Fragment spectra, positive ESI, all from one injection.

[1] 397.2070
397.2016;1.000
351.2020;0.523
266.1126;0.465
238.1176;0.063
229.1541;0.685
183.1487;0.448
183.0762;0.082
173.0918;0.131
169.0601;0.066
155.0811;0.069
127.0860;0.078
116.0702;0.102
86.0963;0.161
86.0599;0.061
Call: Losses from the precursor: CH2O2 to 351.2020. Formula candidates: C18H29N4O6+ (94% of fragment height). Top candidate: [M+H]+ of C18H28N4O6. If C18H29N4O6+: main product ions: 351.2020 C17H27N4O4+, 266.1126 C12H16N3O4+, 238.1176 C11H16N3O3+, 229.1541 C11H21N2O3+, 183.1487 C10H19N2O+, 183.0762 C8H11N2O3+, 173.0918 C7H13N2O3+, 169.0601 C7H9N2O3+, 155.0811 C7H11N2O2+, 127.0860 C6H11N2O+, 116.0702 C5H10NO2+, 86.0963 C5H12N+, 86.0599 C4H8NO+. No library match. RT 2.0 min.

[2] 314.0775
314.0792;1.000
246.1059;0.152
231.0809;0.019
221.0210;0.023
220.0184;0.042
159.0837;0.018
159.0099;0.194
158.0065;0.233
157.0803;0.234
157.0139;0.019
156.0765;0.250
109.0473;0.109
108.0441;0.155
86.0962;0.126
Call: Low-mass fragments fit 86.0962 C5H12N+. Often a marker: 86.0962 (leucine or isoleucine immonium); isomers are possible. No formula scored well. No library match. RT 2.9 min.

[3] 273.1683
255.1578;0.160 [C14H23O4+ (loss of H2O)]
228.1952;1.000
227.1636;0.239 [C13H23O3+ (loss of CH2O2)]
211.1685;0.207 [C13H23O2+ (loss of CH2O3)]
199.0959;0.710 [C10H15O4+ (loss of C4H10O)]
195.1372;0.197 [C12H19O2+ (loss of C2H6O3)]
193.1581;0.385 [C13H21O+ (loss of CH4O4)]
175.1476;0.492 [C13H19+ (loss of CH6O5)]
171.1011;0.612 [C9H15O3+ (loss of C5H10O2)]
139.0749;0.473 [C8H11O2+ (loss of C6H14O3)]
111.0802;0.170 [C7H11O+ (loss of C7H14O4)]
109.1008;0.245 [C8H13+ (loss of C6H12O5)]
95.0853;0.306 [C7H11+ (loss of C7H14O5)]
83.0855;0.195 [C6H11+ (loss of C8H14O5)]
Call: Tentative composition C14H25O5+. Estimated probability 0.83. RT 3.8 min.

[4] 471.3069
453.3719;0.045
415.2445;1.000 [C23H36NaO5+ (loss of C4H8)]
147.1165;0.045 [C11H15+]
135.1164;0.041 [C10H15+]
123.1167;0.058 [C9H15+]
121.1010;0.055 [C9H13+]
109.1008;0.102 [C8H13+]
107.0853;0.044 [C8H11+]
95.0853;0.121 [C7H11+]
83.0856;0.050 [C6H11+]
81.0698;0.091 [C6H9+]
Call: C27H44NaO5+; most likely C27H44O5 as [M+Na]+. No structure assigned. Another ion of the same compound would help confirm this. Estimated probability 0.78. RT 6.8 min.

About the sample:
Organism or sample type: Homo sapiens
Instrument: Q Exactive
Sample: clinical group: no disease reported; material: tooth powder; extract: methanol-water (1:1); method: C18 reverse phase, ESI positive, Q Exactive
Project: phase2 1000 teeth
